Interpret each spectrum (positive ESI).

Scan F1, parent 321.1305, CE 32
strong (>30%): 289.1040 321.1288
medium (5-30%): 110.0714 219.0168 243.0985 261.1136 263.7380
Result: Neutral losses: CH4O to 289.1040. Fragments with one fitting formula: 110.0714 C5H8N3+. Commonly read as 110.0714 (histidine immonium), though other structures fit. Formula candidates: C13H17N6O4+, score 0.42. Observed at 461 s.

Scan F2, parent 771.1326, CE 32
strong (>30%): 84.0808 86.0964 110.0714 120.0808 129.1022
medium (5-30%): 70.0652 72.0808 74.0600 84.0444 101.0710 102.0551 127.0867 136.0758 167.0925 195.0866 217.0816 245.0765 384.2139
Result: Fragments with one fitting formula: 167.0925 C7H11N4O+, 136.0758 C8H10NO+, 129.1022 C6H13N2O+, 127.0867 C6H11N2O+, 120.0808 C8H10N+, 110.0714 C5H8N3+, 102.0551 C4H8NO2+, 101.0710 C4H9N2O+, 86.0964 C5H12N+, 84.0808 C5H10N+, 84.0444 C4H6NO+, 74.0600 C3H8NO+, 72.0808 C4H10N+, 70.0652 C4H8N+. Commonly read as 136.0758 (tyrosine immonium), 120.0808 (phenylalanine immonium), 110.0714 (histidine immonium), though other structures fit. The spectrum may be mixed. Observed at 463 s.

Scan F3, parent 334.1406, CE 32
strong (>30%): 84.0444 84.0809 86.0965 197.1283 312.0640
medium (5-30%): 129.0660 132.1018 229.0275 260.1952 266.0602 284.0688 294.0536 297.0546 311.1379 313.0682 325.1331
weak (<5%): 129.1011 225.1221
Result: Fragments with one fitting formula: 132.1018 C6H14NO2+, 129.0660 C5H9N2O2+, 86.0965 C5H12N+, 84.0809 C5H10N+, 84.0444 C4H6NO+. Commonly read as 86.0965 (leucine or isoleucine immonium), 84.0809 (lysine or pipecolate immonium), 84.0444 (glutamate or glutamine fragment), though other structures fit. Observed at 463 s.

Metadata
Species: Homo sapiens
Mass spectrometer: Thermo Q Exactive HF-X Orbitrap
Study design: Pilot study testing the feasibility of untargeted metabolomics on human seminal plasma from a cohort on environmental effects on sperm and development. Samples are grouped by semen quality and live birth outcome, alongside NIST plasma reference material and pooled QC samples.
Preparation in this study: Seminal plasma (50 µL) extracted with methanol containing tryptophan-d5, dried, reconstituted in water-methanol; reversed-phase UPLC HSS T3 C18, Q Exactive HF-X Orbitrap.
Run details: birth outcome: Live birth; clinical group: low semen quality; material: seminal plasma; chromatography: Reversed phase; Acquity UPLC HSS T3 C18 (100 x 2.1mm, 1.8um)
Title: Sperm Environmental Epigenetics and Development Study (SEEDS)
